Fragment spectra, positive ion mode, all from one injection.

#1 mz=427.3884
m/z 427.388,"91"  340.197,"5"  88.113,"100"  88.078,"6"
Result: By mass alone: 88.113 C5H14N+. Candidate ion formulas, none certain: C25H51N2O3+ (65% of fragment height). Top candidate: [M+H]+ of C25H50N2O3. Observed at 155 s.

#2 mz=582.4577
m/z 582.454,"100" [precursor]  565.435,"21" [C30H61O9+ (loss of NH3)]  283.264,"83" [C18H35O2+]  256.264,"62" [C16H34NO+]
Result: Composition C30H64NO9+; not identified further. Likely class: Fatty Acyls. This scan alone may not settle the call. Observed at 164 s.

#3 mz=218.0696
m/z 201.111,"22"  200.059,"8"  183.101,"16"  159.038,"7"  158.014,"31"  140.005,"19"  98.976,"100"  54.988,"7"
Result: Likely calcium adduct ion: CaC7H16NO4+. Observed at 169 s.

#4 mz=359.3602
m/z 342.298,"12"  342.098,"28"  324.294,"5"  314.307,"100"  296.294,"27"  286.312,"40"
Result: Candidate ion formulas, none certain: C21H47N2O2+ (52% of fragment height). Observed at 171 s.

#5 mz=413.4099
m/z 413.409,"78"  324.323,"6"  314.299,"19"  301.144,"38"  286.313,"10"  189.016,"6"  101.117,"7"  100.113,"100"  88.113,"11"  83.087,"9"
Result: By mass alone: 100.113 C6H14N+, 88.113 C5H14N+, 83.087 C6H11+. Observed at 173 s.

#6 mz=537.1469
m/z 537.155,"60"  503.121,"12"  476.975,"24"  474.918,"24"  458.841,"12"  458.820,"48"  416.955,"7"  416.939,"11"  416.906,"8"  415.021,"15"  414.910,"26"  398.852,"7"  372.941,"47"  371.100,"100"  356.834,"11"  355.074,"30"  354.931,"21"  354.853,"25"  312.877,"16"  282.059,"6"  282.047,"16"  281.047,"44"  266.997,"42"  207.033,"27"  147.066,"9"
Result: Likely siloxane background ion. This scan alone may not settle the call. Observed at 177 s.

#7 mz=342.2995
m/z 342.300,"56" [precursor]  325.311,"6"  325.274,"4" [C20H37O3+ (loss of NH3)]  324.288,"10" [C20H38NO2+ (loss of H2O)]  301.149,"8"  301.088,"7"  296.296,"100" [C19H38NO+ (loss of CH2O2)]  240.995,"6"  240.985,"5"  100.112,"7" [C6H14N+]  88.114,"9"
Result: Ion C20H40NO3+, likely [M+H]+ of C20H39NO3; structure open. Observed at 179 s.

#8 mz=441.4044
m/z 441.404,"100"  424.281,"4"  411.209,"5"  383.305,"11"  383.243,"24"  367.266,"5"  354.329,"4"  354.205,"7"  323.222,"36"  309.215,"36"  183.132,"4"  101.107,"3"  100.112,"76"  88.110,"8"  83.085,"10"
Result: By mass alone: 100.112 C6H14N+, 83.085 C6H11+. Observed at 187 s.

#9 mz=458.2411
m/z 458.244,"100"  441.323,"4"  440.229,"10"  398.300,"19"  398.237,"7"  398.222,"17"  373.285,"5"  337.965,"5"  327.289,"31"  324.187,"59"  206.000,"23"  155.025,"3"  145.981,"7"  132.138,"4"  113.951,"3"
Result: Mass differences fit H2O to 440.229, C2H4O2 to 398.222. By mass alone: 132.138 C7H18NO+. Observed at 193 s.

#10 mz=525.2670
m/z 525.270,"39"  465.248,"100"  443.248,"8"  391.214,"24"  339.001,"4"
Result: Mass differences fit C2H4O2 to 465.248. Candidate ion formulas, none certain: C27H41O10+ (92% of fragment height). Observed at 193 s.

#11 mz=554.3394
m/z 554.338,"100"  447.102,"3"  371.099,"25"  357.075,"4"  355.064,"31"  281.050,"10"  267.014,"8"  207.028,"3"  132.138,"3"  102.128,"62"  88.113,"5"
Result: By mass alone: 102.128 C6H16N+, 88.113 C5H14N+. Observed at 199 s.

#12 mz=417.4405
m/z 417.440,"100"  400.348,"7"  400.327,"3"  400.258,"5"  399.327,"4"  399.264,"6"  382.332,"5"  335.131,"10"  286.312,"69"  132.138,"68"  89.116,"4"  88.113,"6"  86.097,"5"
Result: By mass alone: 132.138 C7H18NO+, 88.113 C5H14N+, 86.097 C5H12N+. Observed at 213 s.

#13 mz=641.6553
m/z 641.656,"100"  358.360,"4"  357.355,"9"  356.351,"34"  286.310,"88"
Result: Candidate ion formulas, none certain: C40H85N2O3+ (57% of fragment height). Observed at 219 s.

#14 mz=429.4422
m/z 429.443,"34" [precursor]  427.891,"4"  369.065,"5"  342.339,"7" [C21H44NO2+ (loss of C5H13N)]  299.163,"4"  272.164,"9"  165.092,"11"  88.113,"100" [C5H14N+]  59.065,"5"
Result: Best ion formula, uncertain: C26H57N2O2+. Another ion of the same compound would help confirm this. Observed at 229 s.

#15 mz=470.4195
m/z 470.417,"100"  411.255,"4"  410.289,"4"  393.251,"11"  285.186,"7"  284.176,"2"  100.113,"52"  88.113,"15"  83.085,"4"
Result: Candidate ion formulas, none certain: C28H56NO4+ (49% of fragment height). Under C28H56NO4+: assigned ions: 100.113 C6H14N+, 88.113 C5H14N+, 83.085 C6H11+. Observed at 253 s.

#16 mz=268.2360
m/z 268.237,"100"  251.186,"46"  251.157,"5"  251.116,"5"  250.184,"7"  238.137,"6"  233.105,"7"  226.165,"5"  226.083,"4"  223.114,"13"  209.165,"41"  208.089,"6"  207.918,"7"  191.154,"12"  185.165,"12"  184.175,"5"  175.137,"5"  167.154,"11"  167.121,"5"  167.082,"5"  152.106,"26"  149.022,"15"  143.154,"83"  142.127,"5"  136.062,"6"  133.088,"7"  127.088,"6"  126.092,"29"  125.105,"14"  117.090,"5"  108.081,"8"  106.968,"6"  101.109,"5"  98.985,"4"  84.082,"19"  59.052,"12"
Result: Mass differences fit C3H9N to 209.165. By mass alone: 143.154 C8H19N2+, 101.109 C5H13N2+. Observed at 268 s.

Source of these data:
Study design: Lipidomics of plasma, kidney, sciatic nerve and retina from control (db/m) and diabetic (db/db) mice. The study compares diabetic with control animals within each tissue to look at microvascular complications.
This injection: run type: standard; material: lipid standards
Data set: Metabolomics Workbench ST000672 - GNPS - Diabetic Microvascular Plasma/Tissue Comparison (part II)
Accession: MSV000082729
